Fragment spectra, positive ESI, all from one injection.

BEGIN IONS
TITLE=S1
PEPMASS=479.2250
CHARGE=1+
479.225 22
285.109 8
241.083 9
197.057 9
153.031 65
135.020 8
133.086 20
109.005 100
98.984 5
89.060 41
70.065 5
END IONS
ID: Likely formula C18H39O12P ([M+H]+, ion C18H40O12P+). Likely class: Organic phosphonic acids and derivatives. RT = 2.3 min.
Chance of each structure for C18H39O12P [M+H]+: O=P(O)(O)CCOCCOCCOCCOCCOCCOCCOCCOCCO (in silico), p=16%; tris[2-[2-(2-hydroxyethoxy)ethoxy]ethyl] phosphite, OCCOCCOCCOP(OCCOCCOCCO)OCCOCCOCCO, p=10%; none of these, p=74%
Peak formulas, by exact mass: 479.225 = precursor; 285.109 = C10H22O7P+; 241.083 = C8H18O6P+; 197.057 = C6H14O5P+; 153.031 = C4H10O4P+; 135.020 = C4H8O3P+; 109.005 = C2H6O3P+; 98.984 = H4O4P+; 89.060 = C4H9O2+

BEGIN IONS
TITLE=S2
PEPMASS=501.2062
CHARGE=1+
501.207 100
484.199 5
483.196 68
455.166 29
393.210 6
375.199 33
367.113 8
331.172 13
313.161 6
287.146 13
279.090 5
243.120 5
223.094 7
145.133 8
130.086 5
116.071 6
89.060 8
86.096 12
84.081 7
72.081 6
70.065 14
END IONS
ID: Precursor loses H2O to 483.196, C2H6O to 455.166. Low-mass fragments fit 130.086 C6H12NO2+, 116.071 C5H10NO2+, 89.060 C4H9O2+, 86.096 C5H12N+, 84.081 C5H10N+, 72.081 C4H10N+, 70.065 C4H8N+. Possible markers: 86.096 (leucine or isoleucine immonium), 70.065 (proline immonium). RT = 2.3 min

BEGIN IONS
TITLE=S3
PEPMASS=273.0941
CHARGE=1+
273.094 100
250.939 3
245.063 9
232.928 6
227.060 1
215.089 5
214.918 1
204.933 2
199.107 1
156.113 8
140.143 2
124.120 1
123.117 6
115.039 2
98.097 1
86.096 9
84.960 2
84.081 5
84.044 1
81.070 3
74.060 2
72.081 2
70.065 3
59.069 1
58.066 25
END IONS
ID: Precursor loses C2H4 to 245.063. Low-mass fragments fit 115.039 C5H7O3+, 86.096 C5H12N+, 84.081 C5H10N+, 81.070 C6H9+, 72.081 C4H10N+, 70.065 C4H8N+, 58.066 C3H8N+. Possible markers: 86.096 (leucine or isoleucine immonium), 84.081 (lysine or pipecolate immonium). RT = 2.3 min

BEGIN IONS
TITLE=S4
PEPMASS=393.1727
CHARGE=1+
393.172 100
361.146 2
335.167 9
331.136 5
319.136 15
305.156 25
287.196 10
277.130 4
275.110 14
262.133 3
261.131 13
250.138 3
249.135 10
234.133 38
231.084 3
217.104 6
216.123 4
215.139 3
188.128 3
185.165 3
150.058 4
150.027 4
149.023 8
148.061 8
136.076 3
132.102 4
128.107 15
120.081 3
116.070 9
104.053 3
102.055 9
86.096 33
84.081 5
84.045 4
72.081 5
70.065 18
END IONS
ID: Precursor loses C5H8O4 to 261.131. Low-mass fragments fit 136.076 C8H10NO+, 132.102 C6H14NO2+, 120.081 C8H10N+, 116.070 C5H10NO2+, 102.055 C4H8NO2+, 86.096 C5H12N+, 84.081 C5H10N+, 84.045 C4H6NO+, 72.081 C4H10N+, 70.065 C4H8N+. Possible markers: 86.096 (leucine or isoleucine immonium), 70.065 (proline immonium). RT = 2.3 min

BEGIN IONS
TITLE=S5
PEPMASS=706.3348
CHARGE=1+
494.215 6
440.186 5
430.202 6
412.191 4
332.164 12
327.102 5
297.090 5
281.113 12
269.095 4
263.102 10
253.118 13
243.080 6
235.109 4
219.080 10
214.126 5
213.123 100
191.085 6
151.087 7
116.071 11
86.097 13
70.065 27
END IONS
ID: Low-mass fragments fit 151.087 C8H11N2O+, 116.071 C5H10NO2+, 86.097 C5H12N+, 70.065 C4H8N+. Possible markers: 70.065 (proline immonium). RT = 2.3 min

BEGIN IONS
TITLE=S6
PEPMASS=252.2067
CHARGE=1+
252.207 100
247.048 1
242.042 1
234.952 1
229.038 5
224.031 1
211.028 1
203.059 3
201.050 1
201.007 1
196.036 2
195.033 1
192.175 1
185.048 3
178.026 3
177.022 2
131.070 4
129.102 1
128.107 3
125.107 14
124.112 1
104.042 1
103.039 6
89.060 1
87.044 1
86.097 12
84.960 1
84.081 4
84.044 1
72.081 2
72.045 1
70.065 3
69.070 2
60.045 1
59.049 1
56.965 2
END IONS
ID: Best ion formula, uncertain: C14H26N3O+. RT = 2.3 min.
Peak formulas, by exact mass: 252.207 = precursor; 192.175 = C13H22N+; 129.102 = C6H13N2O+; 128.107 = C7H14NO+; 125.107 = C7H13N2+; 124.112 = C8H14N+; 86.097 = C5H12N+; 84.081 = C5H10N+; 84.044 = C4H6NO+; 72.081 = C4H10N+; 72.045 = C3H6NO+; 70.065 = C4H8N+; 69.070 = C5H9+; 60.045 = C2H6NO+; 59.049 = C3H7O+

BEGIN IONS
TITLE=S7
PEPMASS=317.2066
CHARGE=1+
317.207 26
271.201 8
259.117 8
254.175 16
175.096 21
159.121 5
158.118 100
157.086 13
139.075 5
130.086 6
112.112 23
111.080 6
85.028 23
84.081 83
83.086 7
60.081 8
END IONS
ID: Likely formula C15H28N2O5 ([M+H]+, ion C15H29N2O5+). Likely class: Carboxylic acids and derivatives. A better scan would help confirm this. RT = 2.3 min.
Peak formulas, by exact mass: 317.207 = precursor; 271.201 = C14H27N2O3+; 254.175 = C14H24NO3+; 175.096 = C8H15O4+; 158.118 = C8H16NO2+; 157.086 = C8H13O3+; 139.075 = C8H11O2+; 130.086 = C6H12NO2+; 112.112 = C7H14N+; 111.080 = C7H11O+; 85.028 = C4H5O2+; 84.081 = C5H10N+; 83.086 = C6H11+; 60.081 = C3H10N+

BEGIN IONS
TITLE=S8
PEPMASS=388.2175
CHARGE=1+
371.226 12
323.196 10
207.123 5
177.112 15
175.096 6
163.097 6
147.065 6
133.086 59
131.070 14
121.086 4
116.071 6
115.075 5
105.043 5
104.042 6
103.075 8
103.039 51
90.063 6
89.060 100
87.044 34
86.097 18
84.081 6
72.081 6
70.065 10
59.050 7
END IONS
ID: Best ion formula, uncertain: C15H34NO10+. RT = 2.3 min.
Chance of each structure for C15H30O10 [M+NH4]+: O=C(O)OCCOCCOCCOCCOCCOCCOCCO, p=11%; none of these, p=89%
Peak formulas, by exact mass: 207.123 = C9H19O5+; 177.112 = C8H17O4+; 175.096 = C8H15O4+; 163.097 = C7H15O4+; 147.065 = C6H11O4+; 131.070 = C6H11O3+; 121.086 = C5H13O3+; 115.075 = C6H11O2+; 103.075 = C5H11O2+; 103.039 = C4H7O3+; 89.060 = C4H9O2+; 87.044 = C4H7O2+; 59.050 = C3H7O+

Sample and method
Species: Homo sapiens
Mass spectrometer: Q Exactive
Study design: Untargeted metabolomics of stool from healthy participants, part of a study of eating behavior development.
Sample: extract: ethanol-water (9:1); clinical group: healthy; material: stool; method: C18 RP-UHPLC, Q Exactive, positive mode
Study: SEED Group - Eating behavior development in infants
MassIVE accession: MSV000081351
